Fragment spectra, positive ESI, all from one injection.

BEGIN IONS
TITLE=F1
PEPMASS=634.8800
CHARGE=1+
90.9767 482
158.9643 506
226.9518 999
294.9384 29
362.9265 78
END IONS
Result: Likely inorganic or metal-containing ion. Observed at 8.2 min.

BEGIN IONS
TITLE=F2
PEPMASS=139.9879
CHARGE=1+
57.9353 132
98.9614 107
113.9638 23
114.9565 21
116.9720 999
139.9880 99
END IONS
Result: Likely inorganic or metal-containing ion. Observed at 8.2 min.

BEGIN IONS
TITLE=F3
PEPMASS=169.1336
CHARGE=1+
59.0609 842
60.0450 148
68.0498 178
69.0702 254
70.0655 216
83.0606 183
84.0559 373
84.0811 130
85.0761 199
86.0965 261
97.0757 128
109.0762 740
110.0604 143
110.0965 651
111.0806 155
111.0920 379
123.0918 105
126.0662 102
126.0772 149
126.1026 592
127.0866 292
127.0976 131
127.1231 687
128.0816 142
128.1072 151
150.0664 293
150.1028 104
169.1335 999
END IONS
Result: Likely formula C9H16N2O ([M+H]+, ion C9H17N2O+). Observed at 8.2 min.
Assigned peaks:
- 59.0609 = C2H7N2+
- 60.0450 = C2H6NO+
- 68.0498 = C4H6N+
- 69.0702 = C5H9+
- 70.0655 = C4H8N+ (C5H9NO lost)
- 83.0606 = C4H7N2+ (C5H10O lost)
- 84.0811 = C5H10N+ (C4H7NO lost)
- 85.0761 = C4H9N2+ (C5H8O lost)
- 86.0965 = C5H12N+ (C4H5NO lost)
- 97.0757 = C5H9N2+ (C4H8O lost)
- 109.0762 = C6H9N2+ (C3H8O lost)
- 110.0604 = C6H8NO+ (C3H9N lost)
- 110.0965 = C7H12N+ (C2H5NO lost)
- 111.0806 = C7H11O+ (C2H6N2 lost)
- 111.0920 = C6H11N2+ (C3H6O lost)
- 123.0918 = C7H11N2+ (C2H6O lost)
- 127.0866 = C6H11N2O+ (C3H6 lost)
- 127.1231 = C7H15N2+ (C2H2O lost)
- 128.1072 = C7H14NO+ (C2H3N lost)
- 169.1335 = precursor

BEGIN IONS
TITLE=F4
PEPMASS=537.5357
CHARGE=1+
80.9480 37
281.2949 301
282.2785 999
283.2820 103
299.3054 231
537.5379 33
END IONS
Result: Tentatively N-[2-(hexadecanoylamino)ethyl]hexadecanamide, CCCCCCCCCCCCCCCC(=O)NCCNC(=O)CCCCCCCCCCCCCCC or a related isomer (C34H68N2O2, [M+H]+). Class: Fatty Acyls. Observed at 8.2 min.
Candidates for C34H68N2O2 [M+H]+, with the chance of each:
- N-[2-(hexadecanoylamino)ethyl]hexadecanamide, CCCCCCCCCCCCCCCC(=O)NCCNC(=O)CCCCCCCCCCCCCCC (68%)
- none of these (32%)
Assigned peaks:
- 281.2949 = C18H37N2+
- 282.2785 = C18H36NO+
- 299.3054 = C18H39N2O+
- 537.5379 = precursor

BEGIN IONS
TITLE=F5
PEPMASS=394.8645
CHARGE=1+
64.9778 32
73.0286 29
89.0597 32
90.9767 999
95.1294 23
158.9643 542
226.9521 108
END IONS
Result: Likely inorganic or metal-containing ion. Observed at 8.0 min.

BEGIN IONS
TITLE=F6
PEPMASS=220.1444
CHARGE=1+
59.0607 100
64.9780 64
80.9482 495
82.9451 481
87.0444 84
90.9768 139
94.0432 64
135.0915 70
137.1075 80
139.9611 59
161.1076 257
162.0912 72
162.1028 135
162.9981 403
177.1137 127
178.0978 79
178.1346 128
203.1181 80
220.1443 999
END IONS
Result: Best ion formula, uncertain: C12H18N3O+. Another ion of the same compound would help confirm this. Observed at 8.2 min.

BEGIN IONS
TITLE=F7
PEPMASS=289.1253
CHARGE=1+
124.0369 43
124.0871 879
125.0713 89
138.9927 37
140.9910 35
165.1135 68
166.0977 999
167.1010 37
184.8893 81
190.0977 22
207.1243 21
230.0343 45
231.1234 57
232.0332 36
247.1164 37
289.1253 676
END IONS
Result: Best ion formula, uncertain: C11H22NaO7+. Another ion of the same compound would help confirm this. Observed at 8.2 min.

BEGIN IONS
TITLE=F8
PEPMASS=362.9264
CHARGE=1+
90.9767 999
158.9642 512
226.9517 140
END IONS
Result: Reads as salt cluster ion (C5H5O10Na6+). Observed at 8.1 min.

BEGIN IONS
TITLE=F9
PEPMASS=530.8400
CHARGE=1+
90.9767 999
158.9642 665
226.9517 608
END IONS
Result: Reads as salt cluster ion (C5H9O12Cl2Na7K+). Observed at 8.1 min.

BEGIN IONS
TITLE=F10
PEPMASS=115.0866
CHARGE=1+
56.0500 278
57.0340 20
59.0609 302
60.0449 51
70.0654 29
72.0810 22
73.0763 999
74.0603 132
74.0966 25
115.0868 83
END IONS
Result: Likely formula C5H10N2O ([M+H]+, ion C5H11N2O+). Observed at 8.1 min.
Candidates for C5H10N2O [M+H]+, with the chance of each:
- N-(1-aminopropylidene)acetamide, CCC(N)=NC(C)=O (10%)
- N-ethanimidoyl-N-methylacetamide, CC(=N)N(C)C(C)=O (5%)
- none of these (85%)
Assigned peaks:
- 56.0500 = C3H6N+ (C2H5NO lost)
- 59.0609 = C2H7N2+ (C3H4O lost)
- 60.0449 = C2H6NO+ (C3H5N lost)
- 73.0763 = C3H9N2+ (C2H2O lost)
- 74.0603 = C3H8NO+ (C2H3N lost)
- 115.0868 = precursor

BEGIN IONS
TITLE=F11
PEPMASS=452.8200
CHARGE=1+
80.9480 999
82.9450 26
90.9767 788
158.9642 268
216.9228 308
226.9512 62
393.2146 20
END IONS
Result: Likely inorganic or metal-containing ion. Observed at 8.2 min.

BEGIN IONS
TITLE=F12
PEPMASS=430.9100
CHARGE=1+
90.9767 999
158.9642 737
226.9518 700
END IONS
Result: Likely inorganic or metal-containing ion. Observed at 8.2 min.

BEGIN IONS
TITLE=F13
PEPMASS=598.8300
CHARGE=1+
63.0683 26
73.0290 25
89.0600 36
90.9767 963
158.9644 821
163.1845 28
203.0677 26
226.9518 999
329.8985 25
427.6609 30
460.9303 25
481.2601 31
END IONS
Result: Likely inorganic or metal-containing ion. Observed at 8.1 min.

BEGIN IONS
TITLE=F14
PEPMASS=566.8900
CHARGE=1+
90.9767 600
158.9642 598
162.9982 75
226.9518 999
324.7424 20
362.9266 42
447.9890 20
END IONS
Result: Likely inorganic or metal-containing ion. Observed at 8.0 min.

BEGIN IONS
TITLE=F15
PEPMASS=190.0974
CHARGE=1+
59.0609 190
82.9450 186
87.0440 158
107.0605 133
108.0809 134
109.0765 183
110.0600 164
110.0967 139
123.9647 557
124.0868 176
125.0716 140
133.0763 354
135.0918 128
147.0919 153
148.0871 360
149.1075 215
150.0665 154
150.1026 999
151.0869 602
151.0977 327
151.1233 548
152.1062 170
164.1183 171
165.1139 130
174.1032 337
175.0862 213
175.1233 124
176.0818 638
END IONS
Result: Likely formula C10H11N3O ([M+H]+, ion C10H12N3O+). A better scan would help confirm this. Observed at 8.1 min.
Candidates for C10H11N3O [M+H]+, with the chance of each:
- 2-(4-aminophenyl)-5-methyl-4H-pyrazol-3-one, CC1=NN(c2ccc(N)cc2)C(=O)C1 (31%)
- 1-(2,8-dimethylimidazo[1,2-b]pyridazin-6-yl)ethanone, CC(=O)c1cc(C)c2nc(C)cn2n1 (4%)
- none of these (65%)
Assigned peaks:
- 59.0609 = C2H7N2+
- 107.0605 = C6H7N2+ (C4H5NO lost)
- 108.0809 = C7H10N+ (C3H2N2O lost)
- 109.0765 = C6H9N2+ (C4H3NO lost)
- 110.0600 = C6H8NO+ (C4H4N2 lost)
- 124.0868 = C6H10N3+ (C4H2O lost)
- 125.0716 = C6H9N2O+ (C4H3N lost)
- 133.0763 = C8H9N2+ (C2H3NO lost)
- 135.0918 = C8H11N2+ (C2HNO lost)
- 147.0919 = C9H11N2+ (HNCO lost)
- 148.0871 = C8H10N3+ (C2H2O lost)
- 150.0665 = C7H8N3O+ (C3H4 lost)
- 151.0869 = C8H11N2O+ (C2HN lost)
- 176.0818 = C9H10N3O+ (CH2 lost)

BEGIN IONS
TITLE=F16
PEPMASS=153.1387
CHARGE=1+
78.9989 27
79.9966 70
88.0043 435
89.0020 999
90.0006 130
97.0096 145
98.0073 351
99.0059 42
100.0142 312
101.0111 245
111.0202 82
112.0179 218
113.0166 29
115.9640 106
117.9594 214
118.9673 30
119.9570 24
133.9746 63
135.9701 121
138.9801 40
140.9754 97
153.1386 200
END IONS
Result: Best ion formula, uncertain: C9H17N2+. A better scan would help confirm this. Much of the strong signal is not assigned to this ion. Observed at 8.2 min.

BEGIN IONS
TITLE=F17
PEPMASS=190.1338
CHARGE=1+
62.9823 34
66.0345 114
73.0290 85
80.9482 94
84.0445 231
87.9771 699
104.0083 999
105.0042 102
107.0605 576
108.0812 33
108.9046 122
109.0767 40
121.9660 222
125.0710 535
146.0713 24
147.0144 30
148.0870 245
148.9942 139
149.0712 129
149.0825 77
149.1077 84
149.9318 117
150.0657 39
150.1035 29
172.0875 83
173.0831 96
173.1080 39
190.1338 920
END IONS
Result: Best ion formula, uncertain: C10H21OS+. What was isolated is the M+1 isotope of that ion. Observed at 8.1 min.

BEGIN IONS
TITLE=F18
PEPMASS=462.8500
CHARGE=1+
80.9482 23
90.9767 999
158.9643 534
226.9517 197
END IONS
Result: Reads as salt cluster ion (C4H8O10Cl2Na6K+). Observed at 8.2 min.

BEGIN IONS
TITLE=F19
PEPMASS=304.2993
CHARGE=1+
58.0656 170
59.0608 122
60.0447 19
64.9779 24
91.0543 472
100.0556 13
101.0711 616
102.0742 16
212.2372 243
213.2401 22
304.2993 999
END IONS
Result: Ion formula C21H38N+; adduct and structure open. Observed at 8.1 min.
Assigned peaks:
- 58.0656 = C3H8N+
- 91.0543 = C7H7+
- 212.2372 = C14H30N+ (C7H8 lost)
- 304.2993 = precursor

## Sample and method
Instrument: Q Exactive
Preparation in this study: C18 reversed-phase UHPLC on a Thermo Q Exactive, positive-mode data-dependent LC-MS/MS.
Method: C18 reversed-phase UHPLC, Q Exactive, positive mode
Run type: standard
Material: standard mix
Data set: EMP 500 Metabolomics
MassIVE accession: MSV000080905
